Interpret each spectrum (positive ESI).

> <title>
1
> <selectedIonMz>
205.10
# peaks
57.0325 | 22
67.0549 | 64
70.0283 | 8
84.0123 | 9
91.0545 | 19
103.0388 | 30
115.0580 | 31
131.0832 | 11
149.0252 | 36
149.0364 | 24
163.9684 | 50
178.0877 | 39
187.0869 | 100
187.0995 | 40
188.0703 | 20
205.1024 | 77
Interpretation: By mass alone: 91.0545 C7H7+, 70.0283 C3H4NO+. Possible markers: 91.0545 (benzyl or tropylium). Eluted at 3.6 min.

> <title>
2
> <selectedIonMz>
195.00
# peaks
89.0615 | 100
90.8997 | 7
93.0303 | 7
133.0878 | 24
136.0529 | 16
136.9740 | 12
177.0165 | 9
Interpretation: Likely inorganic or metal-containing ion. A better scan would help confirm this. Estimated probability 0.78. Eluted at 3.6 min.

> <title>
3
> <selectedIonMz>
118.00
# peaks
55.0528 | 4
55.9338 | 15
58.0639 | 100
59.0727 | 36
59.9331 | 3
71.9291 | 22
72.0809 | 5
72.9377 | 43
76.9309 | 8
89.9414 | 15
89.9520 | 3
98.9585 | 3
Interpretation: Likely inorganic or metal-containing ion. Estimated probability 0.80. Eluted at 3.6 min.

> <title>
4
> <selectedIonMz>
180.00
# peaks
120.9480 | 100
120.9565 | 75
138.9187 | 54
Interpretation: Likely inorganic or metal-containing ion. Estimated probability 0.80. Eluted at 3.6 min.

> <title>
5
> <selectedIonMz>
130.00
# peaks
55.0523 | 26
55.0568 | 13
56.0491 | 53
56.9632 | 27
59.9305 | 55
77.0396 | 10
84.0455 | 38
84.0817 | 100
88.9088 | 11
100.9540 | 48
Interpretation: Likely inorganic or metal-containing ion. A better scan would help confirm this. Estimated probability 0.78. Eluted at 3.6 min.

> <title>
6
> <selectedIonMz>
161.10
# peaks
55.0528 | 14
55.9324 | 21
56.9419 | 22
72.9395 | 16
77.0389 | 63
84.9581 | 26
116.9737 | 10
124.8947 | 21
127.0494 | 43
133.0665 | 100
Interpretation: Likely inorganic or metal-containing ion. A better scan would help confirm this. Estimated probability 0.78. Eluted at 3.6 min.

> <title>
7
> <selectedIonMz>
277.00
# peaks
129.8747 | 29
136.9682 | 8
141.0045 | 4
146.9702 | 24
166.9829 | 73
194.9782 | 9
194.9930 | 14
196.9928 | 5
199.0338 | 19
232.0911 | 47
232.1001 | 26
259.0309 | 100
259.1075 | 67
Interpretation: Likely inorganic or metal-containing ion. A better scan would help confirm this. Estimated probability 0.78. Eluted at 3.6 min.

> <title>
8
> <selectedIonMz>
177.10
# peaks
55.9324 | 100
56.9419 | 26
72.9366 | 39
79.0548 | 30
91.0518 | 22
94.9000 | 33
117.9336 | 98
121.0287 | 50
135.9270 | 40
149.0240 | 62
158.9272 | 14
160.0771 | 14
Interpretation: Likely inorganic or metal-containing ion. A better scan would help confirm this. Estimated probability 0.78. Eluted at 3.6 min.

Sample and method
Source: Mus musculus
Instrument: ABI Sciex 5600 TripleTOF
Study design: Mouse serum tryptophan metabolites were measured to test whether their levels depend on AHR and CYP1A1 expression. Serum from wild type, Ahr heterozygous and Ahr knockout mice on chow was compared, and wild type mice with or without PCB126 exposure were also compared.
Genotype: Ahr heterozygous (Ahr+/-)
Treatment: none (chow diet)
Material: serum
Sample: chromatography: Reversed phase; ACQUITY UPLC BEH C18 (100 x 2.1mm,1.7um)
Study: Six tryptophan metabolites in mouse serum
